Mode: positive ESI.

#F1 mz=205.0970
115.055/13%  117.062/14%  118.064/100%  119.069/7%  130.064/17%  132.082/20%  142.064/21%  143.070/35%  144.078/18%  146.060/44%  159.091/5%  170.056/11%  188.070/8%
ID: Likely Tryptophan, NC(Cc1c[nH]c2ccccc12)C(=O)O (C11H12N2O2, [M+H]+). Class: Indoles and derivatives. (p = 0.72). Eluted at 65 s.
Peaks:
- 115.055 C9H7+
- 118.064 C8H8N+ from *c1c[nH]c2ccccc12
- 130.064 C9H8N+ indolylmethyl (quinolinium)
- 132.082 C9H10N+ from *Cc1c[nH]c2ccccc12
- 142.064 C10H8N+
- 144.078 C10H10N+
- 146.060 C9H8NO+
- 159.091 C10H11N2+ tryptophan immonium
- 188.070 C11H10NO2+
Structure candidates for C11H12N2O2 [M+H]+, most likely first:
- Tryptophan, NC(Cc1c[nH]c2ccccc12)C(=O)O (0.72)
- none of these (0.28)

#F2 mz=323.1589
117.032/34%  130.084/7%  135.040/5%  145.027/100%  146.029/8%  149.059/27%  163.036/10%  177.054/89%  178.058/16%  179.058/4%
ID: Likely formula C16H22N2O5 ([M+H]+, ion C16H23N2O5+). (p = 0.89). Eluted at 84 s.
Peaks:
- 117.032 C8H5O+
- 130.084 C6H12NO2+
- 135.040 C3H7N2O4+
- 145.027 C9H5O2+
- 149.059 C9H9O2+
- 163.036 C4H7N2O5+
- 177.054 C10H9O3+

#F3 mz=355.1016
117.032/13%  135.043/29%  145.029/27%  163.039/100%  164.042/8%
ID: Likely Chlorogenic Acid, O=C(C=Cc1ccc(O)c(O)c1)OC1CC(O)(C(=O)O)CC(O)C1O (C16H18O9, [M+H]+). Class: Cinnamic acids and derivatives. (p = 0.87). Eluted at 107 s.
Peaks:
- 117.032 C8H5O+
- 135.043 C8H7O2+ from *C=Cc1ccc(O)c(O)c1
- 145.029 C9H5O2+
- 163.039 C9H7O3+ caffeoyl acylium
Structure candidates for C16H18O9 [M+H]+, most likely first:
- Chlorogenic Acid, O=C(C=Cc1ccc(O)c(O)c1)OC1CC(O)(C(=O)O)CC(O)C1O (0.87)
- Cryptochlorogenic acid, O=C(C=Cc1ccc(O)c(O)c1)OC1C(O)CC(O)(C(=O)O)CC1O (0.04)
- none of these (0.09)

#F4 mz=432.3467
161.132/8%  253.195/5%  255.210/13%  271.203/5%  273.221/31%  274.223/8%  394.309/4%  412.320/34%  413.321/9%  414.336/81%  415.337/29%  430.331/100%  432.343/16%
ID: Likely formula C27H45NO3 ([M+H]+, ion C27H46NO3+). Eluted at 141 s.

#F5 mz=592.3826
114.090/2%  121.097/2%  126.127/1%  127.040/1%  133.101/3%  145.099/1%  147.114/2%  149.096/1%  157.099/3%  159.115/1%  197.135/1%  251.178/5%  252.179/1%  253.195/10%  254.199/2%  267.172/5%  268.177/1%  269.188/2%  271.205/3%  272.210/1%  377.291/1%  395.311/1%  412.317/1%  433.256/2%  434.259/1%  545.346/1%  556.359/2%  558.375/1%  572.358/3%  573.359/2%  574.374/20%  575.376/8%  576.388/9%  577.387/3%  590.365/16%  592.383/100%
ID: Likely formula C33H53NO8 ([M+H]+, ion C33H54NO8+). Class: Steroids and steroid derivatives. (p = 0.85). Eluted at 154 s.
Peaks:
- 114.090 C6H12NO+
- 126.127 C8H16N+
- 127.040 C6H7O3+
- 133.101 C10H13+
- 145.099 C11H13+
- 149.096 C10H13O+
- 157.099 C12H13+
- 159.115 C12H15+
- 251.178 C19H23+
- 253.195 C19H25+
- 267.172 C19H23O+
- 269.188 C19H25O+
- 271.205 C19H27O+
- 395.311 C24H43O4+
- 433.256 C25H37O6+
- 545.346 C32H49O7+
- 556.359 C33H50NO6+
- 574.374 C33H52NO7+
- 592.383 C33H54NO8+ (precursor)

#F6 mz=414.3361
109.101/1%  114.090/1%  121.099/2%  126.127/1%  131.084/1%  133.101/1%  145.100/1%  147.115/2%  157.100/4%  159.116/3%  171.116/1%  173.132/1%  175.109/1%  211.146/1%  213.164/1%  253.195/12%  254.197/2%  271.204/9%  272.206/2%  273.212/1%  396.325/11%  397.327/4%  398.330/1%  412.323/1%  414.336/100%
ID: [M+H]+ of C27H43NO2; best candidate, uncertain: Solasodine, CC1CCC2(NC1)OC1CC3C4CC=C5CC(O)CCC5(C)C4CCC3(C)C1C2C. Class: Steroids and steroid derivatives. A better scan would help confirm this. (p = 0.63). Eluted at 159 s.
Peaks:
- 109.101 C8H13+
- 114.090 C6H12NO+
- 121.099 C9H13+
- 126.127 C8H16N+
- 131.084 C10H11+
- 133.101 C10H13+
- 145.100 C11H13+
- 147.115 C11H15+
- 157.100 C12H13+
- 159.116 C12H15+
- 171.116 C13H15+
- 173.132 C13H17+
- 211.146 C16H19+
- 213.164 C16H21+
- 253.195 C19H25+
- 271.204 C19H27O+
- 396.325 C27H42NO+
- 414.336 C27H44NO2+ (precursor)
Structure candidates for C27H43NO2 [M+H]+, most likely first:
- Solasodine, CC1CCC2(NC1)OC1CC3C4CC=C5CC(O)CCC5(C)C4CCC3(C)C1C2C (0.63)
- CC1=C(CCC(C)CN)OC2CC3C4CC=C5CC(O)CCC5(C)C4CCC3(C)C12 (0.04)
- CC1CCC2(NC1)OC1CC3C4CC=C5CC(O)CCC5(C)C4CCC3C1(C)C2C (0.03)
- CC1CCC2(NC1)OC1CC3C4CCC5CCC=C(O)C5(C)C4CCC3(C)C1C2C (0.03)
- none of these (0.27)

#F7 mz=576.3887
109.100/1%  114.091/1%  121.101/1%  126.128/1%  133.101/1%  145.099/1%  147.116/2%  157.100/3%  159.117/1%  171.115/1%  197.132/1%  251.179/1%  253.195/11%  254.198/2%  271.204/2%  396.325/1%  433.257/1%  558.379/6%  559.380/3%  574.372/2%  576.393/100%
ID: [M+H]+ of C33H53NO7; a weak lead is 3beta-{O-glucopyranosyloxy}-22alphaN-spirosol-5-ene, CC1CCC2(NC1)OC1CC3C4CC=C5CC(OC6OC(CO)C(O)C(O)C6O)CCC5(C)C4CCC3(C)C1C2C or something close to it. Class: Steroids and steroid derivatives. A better scan would help confirm this. (p = 0.50). Eluted at 160 s.
Peaks:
- 109.100 C8H13+
- 114.091 C6H12NO+
- 121.101 C9H13+
- 126.128 C8H16N+
- 133.101 C10H13+
- 145.099 C11H13+
- 147.116 C11H15+
- 157.100 C12H13+
- 159.117 C12H15+
- 171.115 C13H15+
- 197.132 C15H17+
- 251.179 C19H23+
- 253.195 C19H25+
- 271.204 C19H27O+
- 396.325 C27H42NO+
- 433.257 C25H37O6+
- 558.379 C33H52NO6+
- 576.393 C33H54NO7+ (precursor)
Structure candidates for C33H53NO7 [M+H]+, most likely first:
- 3beta-{O-glucopyranosyloxy}-22alphaN-spirosol-5-ene, CC1CCC2(NC1)OC1CC3C4CC=C5CC(OC6OC(CO)C(O)C(O)C6O)CCC5(C)C4CCC3(C)C1C2C (0.50)
- none of these (0.50)

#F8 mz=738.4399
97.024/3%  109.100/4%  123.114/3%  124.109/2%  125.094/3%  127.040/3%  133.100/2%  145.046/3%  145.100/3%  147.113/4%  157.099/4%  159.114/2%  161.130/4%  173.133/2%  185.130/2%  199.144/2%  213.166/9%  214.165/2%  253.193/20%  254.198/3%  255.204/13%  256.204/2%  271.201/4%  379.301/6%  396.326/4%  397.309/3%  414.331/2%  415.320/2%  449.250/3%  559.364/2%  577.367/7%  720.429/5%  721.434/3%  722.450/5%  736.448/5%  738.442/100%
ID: Best ion formula, uncertain: C39H64NO12+. (p = 0.58). Eluted at 186 s.
Peaks:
- 109.100 C8H13+
- 127.040 C6H7O3+
- 133.100 C10H13+
- 145.100 C11H13+
- 157.099 C12H13+
- 161.130 C12H17+
- 173.133 C13H17+
- 185.130 C14H17+
- 253.193 C19H25+
- 256.204 C18H26N+
- 396.326 C27H42NO+
- 397.309 C27H41O2+
- 415.320 C27H43O3+
- 449.250 C25H37O7+
- 577.367 C33H53O8+
- 720.429 C39H62NO11+
- 738.442 C39H64NO12+ (precursor)

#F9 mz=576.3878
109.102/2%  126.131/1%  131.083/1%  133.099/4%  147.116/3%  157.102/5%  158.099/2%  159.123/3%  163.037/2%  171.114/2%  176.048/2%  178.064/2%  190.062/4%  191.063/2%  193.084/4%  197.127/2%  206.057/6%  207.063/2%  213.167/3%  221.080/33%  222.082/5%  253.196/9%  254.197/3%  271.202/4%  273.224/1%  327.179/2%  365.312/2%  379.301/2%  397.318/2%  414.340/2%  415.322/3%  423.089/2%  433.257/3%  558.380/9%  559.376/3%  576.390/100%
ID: Best ion formula, uncertain: C33H54NO7+. (p = 0.55). Eluted at 196 s.
Peaks:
- 109.102 C8H13+
- 131.083 C10H11+
- 133.099 C10H13+
- 147.116 C11H15+
- 157.102 C12H13+
- 163.037 C9H7O3+
- 178.064 C13H8N+
- 193.084 C11H13O3+
- 206.057 C14H8NO+
- 221.080 C12H13O4+
- 253.196 C19H25+
- 271.202 C19H27O+
- 327.179 C17H27O6+
- 433.257 C25H37O6+
- 558.380 C33H52NO6+
- 576.390 C33H54NO7+ (precursor)
Structure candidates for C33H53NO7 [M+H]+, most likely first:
- 3beta-{O-glucopyranosyloxy}-22alphaN-spirosol-5-ene, CC1CCC2(NC1)OC1CC3C4CC=C5CC(OC6OC(CO)C(O)C(O)C6O)CCC5(C)C4CCC3(C)C1C2C (0.22)
- none of these (0.78)

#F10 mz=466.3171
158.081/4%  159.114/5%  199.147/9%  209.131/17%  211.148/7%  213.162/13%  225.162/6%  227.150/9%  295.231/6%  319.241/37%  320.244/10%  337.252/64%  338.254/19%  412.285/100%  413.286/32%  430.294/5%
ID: [M+H]+ of C26H43NO6; best candidate, uncertain: glycocholic acid, CC(CCC(=O)NCC(=O)O)C1CCC2C3C(O)CC4CC(O)CCC4(C)C3CC(O)C12C. Class: Steroids and steroid derivatives. (p = 0.57). Eluted at 216 s.
Peaks:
- 158.081 C7H12NO3+
- 199.147 C15H19+
- 209.131 C16H17+
- 211.148 C16H19+
- 213.162 C16H21+
- 225.162 C17H21+
- 319.241 C24H31+
- 337.252 C24H33O+
- 412.285 C26H38NO3+
- 430.294 C26H40NO4+
Structure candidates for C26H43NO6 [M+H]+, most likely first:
- glycocholic acid, CC(CCC(=O)NCC(=O)O)C1CCC2C3C(O)CC4CC(O)CCC4(C)C3CC(O)C12C (0.57)
- CC(CCC(=O)NCC(=O)O)C1CCC2C3(O)CCC4CC(O)CCC4(C)C3CC(O)C12C (0.06)
- none of these (0.37)

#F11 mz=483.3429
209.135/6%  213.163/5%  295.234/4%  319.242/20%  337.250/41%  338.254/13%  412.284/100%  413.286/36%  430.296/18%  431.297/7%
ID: [M+NH4]+ of C26H43NO6; best candidate, uncertain: glycocholic acid, CC(CCC(=O)NCC(=O)O)C1CCC2C3C(O)CC4CC(O)CCC4(C)C3CC(O)C12C. Class: Steroids and steroid derivatives. (p = 0.68). Eluted at 217 s.
Peaks:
- 209.135 C9H21O5+
- 213.163 C16H21+
- 295.234 C17H31N2O2+
- 319.242 C24H31+
- 412.284 C26H38NO3+
- 430.296 C26H40NO4+
Structure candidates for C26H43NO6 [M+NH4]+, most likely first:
- glycocholic acid, CC(CCC(=O)NCC(=O)O)C1CCC2C3C(O)CC4CC(O)CCC4(C)C3CC(O)C12C (0.68)
- glycohyocholic acid, CC(CCC(=O)NCC(=O)O)C1CCC2C3C(O)C(O)C4CC(O)CCC4(C)C3CCC12C (0.06)
- CC(CCC(=O)NCC(=O)O)C1CCC2C3(O)CCC4CC(O)CCC4(C)C3CC(O)C12C (0.03)
- none of these (0.23)

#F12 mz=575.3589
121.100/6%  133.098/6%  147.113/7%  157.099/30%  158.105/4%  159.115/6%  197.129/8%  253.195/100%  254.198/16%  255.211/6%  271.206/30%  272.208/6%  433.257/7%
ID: [M+H]+ of C33H50O8; a weak lead is C=C1CCC2(OC1)OC1CC3C4CC=C5CC(OC6OC(CO)C(O)C(O)C6O)CCC5(C)C4CCC3(C)C1C2C or something close to it. (p = 0.52). Eluted at 227 s.
Peaks:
- 121.100 C9H13+
- 157.099 C12H13+
- 159.115 C12H15+
- 253.195 C19H25+
- 255.211 C19H27+
- 271.206 C19H27O+
- 433.257 C25H37O6+
Structure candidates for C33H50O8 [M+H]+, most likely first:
- C=C1CCC2(OC1)OC1CC3C4CC=C5CC(OC6OC(CO)C(O)C(O)C6O)CCC5(C)C4CCC3(C)C1C2C (0.18)
- none of these (0.82)

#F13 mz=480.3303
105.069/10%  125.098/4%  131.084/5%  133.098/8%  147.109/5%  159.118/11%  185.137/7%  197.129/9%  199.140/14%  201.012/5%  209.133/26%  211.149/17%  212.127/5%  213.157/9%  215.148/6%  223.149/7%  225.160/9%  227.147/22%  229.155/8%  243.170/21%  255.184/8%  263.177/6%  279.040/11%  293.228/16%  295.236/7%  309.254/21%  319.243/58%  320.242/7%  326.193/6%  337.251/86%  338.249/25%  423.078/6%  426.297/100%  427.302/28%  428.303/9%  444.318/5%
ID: [M+H]+ of C27H45NO6; a weak lead is Ala-CA, CC(NC(=O)CCC(C)C1CCC2C3C(O)CC4CC(O)CCC4(C)C3CC(O)C12C)C(=O)O or something close to it. Class: Steroids and steroid derivatives. (p = 0.58). Eluted at 234 s.
Peaks:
- 105.069 C8H9+
- 131.084 C10H11+
- 159.118 C12H15+
- 209.133 C16H17+
- 211.149 C16H19+
- 212.127 C11H18NO3+
- 223.149 C17H19+
- 229.155 C16H21O+
- 263.177 C20H23+
- 320.242 C16H34NO5+
- 326.193 C17H28NO5+
- 337.251 C24H33O+
- 338.249 C16H36NO6+
- 426.297 C27H40NO3+
Structure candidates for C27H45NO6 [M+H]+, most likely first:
- CC(CCC(=O)NCCC(=O)O)C1CCC2C3C(O)CC4CC(O)CCC4(C)C3CC(O)C12C (0.15)
- Cholylsarcosine, CC(CCC(=O)N(C)CC(=O)O)C1CCC2C3C(O)CC4CC(O)CCC4(C)C3CC(O)C12C (0.10)
- Ala-CA, CC(NC(=O)CCC(C)C1CCC2C3C(O)CC4CC(O)CCC4(C)C3CC(O)C12C)C(=O)O (0.09)
- none of these (0.66)

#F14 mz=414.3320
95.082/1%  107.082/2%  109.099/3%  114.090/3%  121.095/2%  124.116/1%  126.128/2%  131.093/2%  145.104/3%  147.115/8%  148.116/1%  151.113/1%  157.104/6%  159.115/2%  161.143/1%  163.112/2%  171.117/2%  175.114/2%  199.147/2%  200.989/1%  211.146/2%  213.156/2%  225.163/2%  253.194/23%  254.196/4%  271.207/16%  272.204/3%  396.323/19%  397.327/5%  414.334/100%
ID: Likely Solasodine, CC1CCC2(NC1)OC1CC3C4CC=C5CC(O)CCC5(C)C4CCC3(C)C1C2C (C27H43NO2, [M+H]+). Class: Steroids and steroid derivatives. (p = 0.71). Eluted at 235 s.
Peaks:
- 114.090 C6H12NO+
- 126.128 C8H16N+
- 147.115 C11H15+
- 159.115 C12H15+
- 163.112 C11H15O+
- 171.117 C13H15+
- 199.147 C15H19+
- 211.146 C16H19+
- 225.163 C17H21+
- 253.194 C19H25+
- 271.207 C19H27O+
- 396.323 C27H42NO+
- 414.334 C27H44NO2+ (precursor)
Structure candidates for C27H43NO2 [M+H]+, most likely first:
- Solasodine, CC1CCC2(NC1)OC1CC3C4CC=C5CC(O)CCC5(C)C4CCC3(C)C1C2C (0.71)
- CC1=C(CCC(C)CN)OC2CC3C4CC=C5CC(O)CCC5(C)C4CCC3(C)C12 (0.05)
- CC1CCC2(NC1)OC1CC3C4CC=C5CC(O)CCC5(C)C4CCC3C1(C)C2C (0.03)
- CC1CCC2(NC1)OC1CC3C4CCC5CCC=C(O)C5(C)C4CCC3(C)C1C2C (0.03)
- none of these (0.18)

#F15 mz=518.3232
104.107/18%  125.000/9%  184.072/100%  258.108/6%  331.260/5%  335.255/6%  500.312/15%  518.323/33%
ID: Likely formula C26H48NO7P ([M+H]+, ion C26H49NO7P+). Class: Glycerophospholipids. (p = 0.86). Eluted at 288 s.
Peaks:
- 104.107 C5H14NO+
- 125.000 C2H6O4P+
- 184.072 C5H15NO4P+
- 258.108 C8H21NO6P+
- 331.260 C22H35O2+
- 335.255 C21H35O3+
- 500.312 C26H47NO6P+
- 518.323 C26H49NO7P+ (precursor)

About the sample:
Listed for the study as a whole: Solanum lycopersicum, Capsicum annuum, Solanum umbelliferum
MS platform: micrOTOF-Q II
Preparation in this study: Tissue extracted in 2:2:1 ethyl acetate:methanol:water with bead beating, dried, resuspended in 9:1 methanol:water; Agilent 1290 UHPLC, C18 Kinetex column, Bruker QTOF ESI positive, DDA.
This injection: material: leaf; extract: ethyl acetate:methanol:water 2:2:1
Title: 3D Nightshades MTQ
Keywords: Plant, Metabolomics, Untargeted Metabolomics, GNPS, Nightshade
